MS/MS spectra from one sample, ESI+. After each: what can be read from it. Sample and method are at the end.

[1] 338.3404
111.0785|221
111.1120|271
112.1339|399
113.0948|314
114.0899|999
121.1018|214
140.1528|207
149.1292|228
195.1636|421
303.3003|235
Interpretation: Tentative composition C22H44NO+. Retention time: 3.5 min. Collision energy 20.

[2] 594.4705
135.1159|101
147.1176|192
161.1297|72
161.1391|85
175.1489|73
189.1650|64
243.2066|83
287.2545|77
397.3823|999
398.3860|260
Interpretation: [M+NH4]+ of C35H60O6; probably Daucosterol, CCC(CCC(C)C1CCC2C3CC=C4CC(OC5OC(CO)C(O)C(O)C5O)CCC4(C)C3CCC12C)C(C)C or a near isomer. Likely class: Steroids and steroid derivatives. This scan alone may not settle the call. (p = 0.80). Retention time: 3.5 min. Collision energy 20.
Chance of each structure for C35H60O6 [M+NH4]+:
- 40% Daucosterol, CCC(CCC(C)C1CCC2C3CC=C4CC(OC5OC(CO)C(O)C(O)C5O)CCC4(C)C3CCC12C)C(C)C
- 7% CCC(CCC(C)C1CCC2CC3CC=C4C(OC5OC(CO)C(O)C(O)C5O)CCCC4(C)C3CC21C)C(C)C
- 5% CCC(CCC(C)C1CCC2(C)C3CC=C4CC(OC5OC(CO)C(O)C(O)C5O)CCC4C3CCC12C)C(C)C
- 48% not listed

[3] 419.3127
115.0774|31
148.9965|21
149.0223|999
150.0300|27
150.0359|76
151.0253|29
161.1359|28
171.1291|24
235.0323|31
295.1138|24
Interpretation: The ion is C26H43O4+. This scan alone may not settle the call. Retention time: 3.5 min. Collision energy 20.

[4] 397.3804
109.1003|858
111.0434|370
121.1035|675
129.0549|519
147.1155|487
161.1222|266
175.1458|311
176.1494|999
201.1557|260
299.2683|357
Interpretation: The ion is C29H49+. Possibly formed in the source. Some main peaks are unassigned, so the spectrum may be mixed. Retention time: 3.5 min. Collision energy 20.

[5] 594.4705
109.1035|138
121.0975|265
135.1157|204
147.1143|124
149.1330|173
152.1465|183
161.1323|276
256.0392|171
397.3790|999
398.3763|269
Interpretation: Assigned ions: 398.3763 C28H48N+, 161.1323 C12H17+. The ion is C35H64NO6+. Retention time: 3.5 min. Collision energy 20.

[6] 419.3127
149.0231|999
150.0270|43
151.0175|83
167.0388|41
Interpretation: [M+H]+ of C26H42O4; a weak lead is Diisononyl phthalate, CC(C)CCCCCCOC(=O)c1ccccc1C(=O)OCCCCCCC(C)C or something close to it. This scan alone may not settle the call. (p = 0.66). Retention time: 3.6 min. Collision energy 20.
Chance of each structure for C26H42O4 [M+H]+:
- 27% Diisononyl phthalate, CC(C)CCCCCCOC(=O)c1ccccc1C(=O)OCCCCCCC(C)C
- 9% Dinonyl phthalate, CCCCCCCCCOC(=O)c1ccccc1C(=O)OCCCCCCCCC
- 8% Octyl decyl phthalate, CCCCCCCCCCOC(=O)c1ccccc1C(=O)OCCCCCCCC
- 4% 2-O-(3-methylbutyl) 1-O-tridecyl benzene-1,2-dicarboxylate, CCCCCCCCCCCCCOC(=O)c1ccccc1C(=O)OCCC(C)C
- 3% 2-O-dodecyl 1-O-hexyl benzene-1,2-dicarboxylate, CCCCCCCCCCCCOC(=O)c1ccccc1C(=O)OCCCCCC
- 49% not listed

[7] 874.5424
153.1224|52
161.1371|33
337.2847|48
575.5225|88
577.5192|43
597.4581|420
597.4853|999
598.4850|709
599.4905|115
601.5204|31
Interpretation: The ion is C45H81NO13P+. Likely class: Glycerophospholipids. This scan alone may not settle the call. (p = 0.98). Retention time: 3.6 min. Collision energy 20.

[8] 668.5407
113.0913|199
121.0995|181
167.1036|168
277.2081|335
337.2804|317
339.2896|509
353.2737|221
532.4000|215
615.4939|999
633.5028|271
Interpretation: Unassigned. Retention time: 3.6 min. Collision energy 20.

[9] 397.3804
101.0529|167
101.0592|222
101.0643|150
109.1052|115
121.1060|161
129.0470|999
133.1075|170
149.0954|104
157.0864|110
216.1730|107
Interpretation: The ion is C29H49+. Possibly formed in the source. Some main peaks are unassigned, so the spectrum may be mixed. Retention time: 3.6 min. Collision energy 20.

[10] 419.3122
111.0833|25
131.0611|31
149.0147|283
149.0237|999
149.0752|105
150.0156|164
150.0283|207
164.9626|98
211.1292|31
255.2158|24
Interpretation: Tentative composition C26H43O4+. This scan alone may not settle the call. (p = 0.83). Retention time: 3.6 min. Collision energy 20.

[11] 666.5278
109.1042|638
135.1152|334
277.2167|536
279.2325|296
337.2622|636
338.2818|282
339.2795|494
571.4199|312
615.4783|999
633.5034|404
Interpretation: Tentative composition C39H72NO7+. This ion alone may not settle the call. Some main peaks are unassigned, so the spectrum may be mixed. Retention time: 3.6 min. Collision energy 20.

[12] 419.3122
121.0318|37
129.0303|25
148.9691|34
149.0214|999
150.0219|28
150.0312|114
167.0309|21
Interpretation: The ion is C26H43O4+. This scan alone may not settle the call. Some main peaks are unassigned, so the spectrum may be mixed. Retention time: 3.6 min. Collision energy 20.

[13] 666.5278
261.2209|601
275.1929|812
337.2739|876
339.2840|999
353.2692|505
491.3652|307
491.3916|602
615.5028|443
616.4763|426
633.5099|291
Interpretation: Tentative composition C39H72NO7+. This ion alone may not settle the call. Retention time: 3.6 min. Collision energy 20.

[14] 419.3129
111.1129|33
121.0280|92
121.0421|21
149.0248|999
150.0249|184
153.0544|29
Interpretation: The ion is C26H43O4+. This scan alone may not settle the call. Retention time: 3.6 min. Collision energy 20.

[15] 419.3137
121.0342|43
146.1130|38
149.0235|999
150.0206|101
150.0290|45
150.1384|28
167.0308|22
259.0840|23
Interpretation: Likely formula C26H42O4 ([M+H]+, ion C26H43O4+). Likely class: Benzene and substituted derivatives. This scan alone may not settle the call. (p = 0.91). Retention time: 3.6 min. Collision energy 20.
Chance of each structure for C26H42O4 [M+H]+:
- 30% Diisononyl phthalate, CC(C)CCCCCCOC(=O)c1ccccc1C(=O)OCCCCCCC(C)C
- 3% Octyl decyl phthalate, CCCCCCCCCCOC(=O)c1ccccc1C(=O)OCCCCCCCC
- 3% Dinonyl phthalate, CCCCCCCCCOC(=O)c1ccccc1C(=O)OCCCCCCCCC
- 64% not listed

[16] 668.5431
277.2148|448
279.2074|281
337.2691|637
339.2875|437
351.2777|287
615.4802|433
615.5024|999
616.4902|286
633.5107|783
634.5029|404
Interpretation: Mass differences fit H2O + NH3 to 633.5107. Tentative composition C39H74NO7+. Retention time: 3.6 min. Collision energy 20.

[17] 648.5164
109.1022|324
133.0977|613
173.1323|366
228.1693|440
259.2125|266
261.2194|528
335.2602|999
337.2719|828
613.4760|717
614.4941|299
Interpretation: Tentative composition C39H70NO6+. This scan alone may not settle the call. Retention time: 3.6 min. Collision energy 20.

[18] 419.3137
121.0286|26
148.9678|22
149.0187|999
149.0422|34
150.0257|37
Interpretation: The ion is C26H43O4+. Some main peaks are unassigned, so the spectrum may be mixed. Retention time: 3.6 min. Collision energy 20.

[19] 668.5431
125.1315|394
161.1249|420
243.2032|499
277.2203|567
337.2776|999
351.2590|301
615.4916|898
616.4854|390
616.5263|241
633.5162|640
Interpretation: Tentative composition C39H74NO7+. The call may need more than this one scan. Retention time: 3.6 min. Collision energy 20.

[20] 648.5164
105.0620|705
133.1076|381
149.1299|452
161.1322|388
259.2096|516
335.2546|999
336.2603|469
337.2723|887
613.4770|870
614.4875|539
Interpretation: Tentative composition C39H70NO6+. This scan alone may not settle the call. Some main peaks are unassigned, so the spectrum may be mixed. Retention time: 3.6 min. Collision energy 20.

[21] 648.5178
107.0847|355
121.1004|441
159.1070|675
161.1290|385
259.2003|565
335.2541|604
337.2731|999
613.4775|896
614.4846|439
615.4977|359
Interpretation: Fragment formulas: 337.2731 C21H37O3+, 107.0847 C8H11+. Tentative composition C39H70NO6+. Retention time: 3.6 min. Collision energy 20.

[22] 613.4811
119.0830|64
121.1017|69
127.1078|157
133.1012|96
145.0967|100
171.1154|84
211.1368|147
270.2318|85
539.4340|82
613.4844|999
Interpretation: Tentative composition C39H65O5+. This scan alone may not settle the call. Retention time: 3.6 min. Collision energy 20.

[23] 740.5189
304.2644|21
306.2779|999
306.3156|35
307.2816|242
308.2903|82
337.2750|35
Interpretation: [M+H]+ of C41H74NO8P; probably LNAPE 18:2/N-18:2, CCCCCC=CCC=CCCCCCCCC(=O)NCCOP(=O)(O)OCC(O)COC(=O)CCCCCCCC=CCC=CCCCCC or a near isomer. Likely class: Glycerophospholipids. (p = 0.72). Retention time: 3.6 min. Collision energy 20.
Chance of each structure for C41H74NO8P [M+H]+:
- 72% LNAPE 18:2/N-18:2, CCCCCC=CCC=CCCCCCCCC(=O)NCCOP(=O)(O)OCC(O)COC(=O)CCCCCCCC=CCC=CCCCCC
- 28% not listed

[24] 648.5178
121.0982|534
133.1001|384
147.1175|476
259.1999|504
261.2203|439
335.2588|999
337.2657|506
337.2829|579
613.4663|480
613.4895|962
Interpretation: Fragments: 335.2588 C21H35O3+, 261.2203 C18H29O+, 147.1175 C11H15+. Tentative composition C39H70NO6+. Retention time: 3.7 min. Collision energy 20.

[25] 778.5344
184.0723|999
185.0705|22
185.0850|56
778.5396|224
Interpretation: Likely formula C44H76NO8P ([M+H]+, ion C44H77NO8P+). Likely class: Glycerophospholipids. (p = 0.81). Retention time: 3.7 min. Collision energy 20.

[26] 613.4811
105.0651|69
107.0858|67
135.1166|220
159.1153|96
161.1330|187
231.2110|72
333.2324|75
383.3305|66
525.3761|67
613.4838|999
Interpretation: Tentative composition C39H65O5+. Retention time: 3.7 min. Collision energy 20.

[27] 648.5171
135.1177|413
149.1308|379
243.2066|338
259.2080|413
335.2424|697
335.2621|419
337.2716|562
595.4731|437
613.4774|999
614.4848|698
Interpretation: Tentative composition C39H70NO6+. Retention time: 3.7 min. Collision energy 20.

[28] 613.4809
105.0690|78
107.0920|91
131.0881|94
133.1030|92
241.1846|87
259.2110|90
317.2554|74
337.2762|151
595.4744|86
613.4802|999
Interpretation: Mass differences fit H2O to 595.4744. Retention time: 3.7 min. Collision energy 20.

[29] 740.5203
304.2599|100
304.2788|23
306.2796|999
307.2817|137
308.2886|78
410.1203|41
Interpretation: [M+H]+ of C41H74NO8P; a weak lead is LNAPE 18:2/N-18:2, CCCCCC=CCC=CCCCCCCCC(=O)NCCOP(=O)(O)OCC(O)COC(=O)CCCCCCCC=CCC=CCCCCC or something close to it. (p = 0.70). Retention time: 3.7 min. Collision energy 20.
Chance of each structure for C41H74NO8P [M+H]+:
- 70% LNAPE 18:2/N-18:2, CCCCCC=CCC=CCCCCCCCC(=O)NCCOP(=O)(O)OCC(O)COC(=O)CCCCCCCC=CCC=CCCCCC
- 30% not listed

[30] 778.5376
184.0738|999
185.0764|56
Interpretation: Likely formula C44H76NO8P ([M+H]+, ion C44H77NO8P+). Likely class: Glycerophospholipids. (p = 0.81). Retention time: 3.7 min. Collision energy 20.

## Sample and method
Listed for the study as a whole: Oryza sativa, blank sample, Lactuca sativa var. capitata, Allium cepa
Mass spectrometer: Waters Xevo G2 Q-Tof
Sample: tissue: seed; organism: Glycine max
Dataset: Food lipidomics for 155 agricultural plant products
